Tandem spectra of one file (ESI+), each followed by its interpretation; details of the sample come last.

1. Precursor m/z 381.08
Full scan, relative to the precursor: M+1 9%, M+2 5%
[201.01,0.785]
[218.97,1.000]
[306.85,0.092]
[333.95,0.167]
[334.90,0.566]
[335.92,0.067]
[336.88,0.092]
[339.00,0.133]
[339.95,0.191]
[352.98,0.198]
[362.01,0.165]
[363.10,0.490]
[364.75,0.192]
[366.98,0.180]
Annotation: Best ion formula, uncertain: C15H18NaO10+. The call may need more than this one scan. Retention 15 s. Energy setting: 35.

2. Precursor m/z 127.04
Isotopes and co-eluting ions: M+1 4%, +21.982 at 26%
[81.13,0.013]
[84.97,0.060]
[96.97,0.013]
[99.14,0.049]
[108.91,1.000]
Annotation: Best ion formula, uncertain: C6H7O3+. The call may need more than this one scan. Retention 16 s. Energy setting: 35.

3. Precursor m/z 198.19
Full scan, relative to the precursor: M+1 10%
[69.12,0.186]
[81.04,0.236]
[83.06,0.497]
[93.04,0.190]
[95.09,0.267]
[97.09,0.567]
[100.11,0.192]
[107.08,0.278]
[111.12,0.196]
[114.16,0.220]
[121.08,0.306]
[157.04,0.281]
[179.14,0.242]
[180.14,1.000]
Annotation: Best ion formula, uncertain: C12H24NO+. The call may need more than this one scan. Retention 16 s. Energy setting: 35.

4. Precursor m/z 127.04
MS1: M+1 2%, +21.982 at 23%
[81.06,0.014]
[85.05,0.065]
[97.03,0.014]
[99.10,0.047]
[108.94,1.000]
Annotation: Best ion formula, uncertain: C6H7O3+. The call may need more than this one scan. Retention 17 s. Energy setting: 35.

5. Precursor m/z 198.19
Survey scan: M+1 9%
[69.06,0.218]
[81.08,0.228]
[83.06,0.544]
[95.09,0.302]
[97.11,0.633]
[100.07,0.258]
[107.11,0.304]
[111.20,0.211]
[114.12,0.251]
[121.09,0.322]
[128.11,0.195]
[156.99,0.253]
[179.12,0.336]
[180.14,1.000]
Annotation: Best ion formula, uncertain: C12H24NO+. The call may need more than this one scan. Retention 18 s. Energy setting: 35.

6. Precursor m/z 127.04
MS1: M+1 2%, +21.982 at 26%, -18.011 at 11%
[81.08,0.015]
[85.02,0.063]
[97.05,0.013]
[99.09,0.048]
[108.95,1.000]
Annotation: Best ion formula, uncertain: C6H7O3+. The call may need more than this one scan. Retention 18 s. Energy setting: 35.

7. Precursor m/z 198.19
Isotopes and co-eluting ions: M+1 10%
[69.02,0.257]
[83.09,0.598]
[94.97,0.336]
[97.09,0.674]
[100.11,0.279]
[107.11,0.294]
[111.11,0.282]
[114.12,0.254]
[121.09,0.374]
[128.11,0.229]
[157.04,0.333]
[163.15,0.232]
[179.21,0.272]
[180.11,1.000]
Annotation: Best ion formula, uncertain: C12H24NO+. The call may need more than this one scan. Retention 19 s. Energy setting: 35.

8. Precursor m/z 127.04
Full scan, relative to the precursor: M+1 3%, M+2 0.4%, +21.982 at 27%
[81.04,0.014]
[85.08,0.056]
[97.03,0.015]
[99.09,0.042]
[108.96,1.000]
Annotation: Best ion formula, uncertain: C6H7O3+. The call may need more than this one scan. Retention 19 s. Energy setting: 35.

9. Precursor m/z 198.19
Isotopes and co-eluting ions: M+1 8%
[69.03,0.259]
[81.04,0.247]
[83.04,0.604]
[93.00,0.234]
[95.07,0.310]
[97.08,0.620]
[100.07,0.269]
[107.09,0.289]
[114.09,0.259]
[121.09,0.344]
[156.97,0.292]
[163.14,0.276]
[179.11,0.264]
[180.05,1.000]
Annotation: Best ion formula, uncertain: C12H24NO+. The call may need more than this one scan. Retention 20 s. Energy setting: 35.

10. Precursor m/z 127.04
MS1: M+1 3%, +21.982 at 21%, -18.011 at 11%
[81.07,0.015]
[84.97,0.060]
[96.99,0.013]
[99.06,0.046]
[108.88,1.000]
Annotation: Best ion formula, uncertain: C6H7O3+. The call may need more than this one scan. Retention 21 s. Energy setting: 35.

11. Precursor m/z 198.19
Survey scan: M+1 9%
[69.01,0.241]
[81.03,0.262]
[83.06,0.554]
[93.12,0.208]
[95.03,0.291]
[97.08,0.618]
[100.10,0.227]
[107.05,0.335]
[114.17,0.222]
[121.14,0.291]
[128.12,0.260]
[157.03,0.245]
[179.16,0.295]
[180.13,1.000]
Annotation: Best ion formula, uncertain: C12H24NO+. The call may need more than this one scan. Retention 21 s. Energy setting: 35.

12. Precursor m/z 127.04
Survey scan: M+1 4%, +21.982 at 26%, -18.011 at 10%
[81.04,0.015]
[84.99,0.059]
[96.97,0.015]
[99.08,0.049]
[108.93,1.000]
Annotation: Best ion formula, uncertain: C6H7O3+. The call may need more than this one scan. Retention 21 s. Energy setting: 35.

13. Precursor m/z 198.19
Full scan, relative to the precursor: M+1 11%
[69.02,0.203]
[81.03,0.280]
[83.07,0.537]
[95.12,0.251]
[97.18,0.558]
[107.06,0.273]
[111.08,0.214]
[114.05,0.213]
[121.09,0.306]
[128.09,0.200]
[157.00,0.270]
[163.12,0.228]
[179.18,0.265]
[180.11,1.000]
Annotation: Best ion formula, uncertain: C12H24NO+. The call may need more than this one scan. Retention 22 s. Energy setting: 35.

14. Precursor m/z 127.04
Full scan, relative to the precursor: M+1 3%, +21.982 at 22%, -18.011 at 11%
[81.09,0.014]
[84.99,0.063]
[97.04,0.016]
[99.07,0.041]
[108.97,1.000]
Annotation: Best ion formula, uncertain: C6H7O3+. The call may need more than this one scan. Retention 23 s. Energy setting: 35.

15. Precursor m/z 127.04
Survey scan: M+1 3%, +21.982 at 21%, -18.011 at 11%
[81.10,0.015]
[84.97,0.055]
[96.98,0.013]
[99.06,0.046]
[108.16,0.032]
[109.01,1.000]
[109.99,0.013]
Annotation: Best ion formula, uncertain: C6H7O3+. The call may need more than this one scan. Retention 24 s. Energy setting: 35.

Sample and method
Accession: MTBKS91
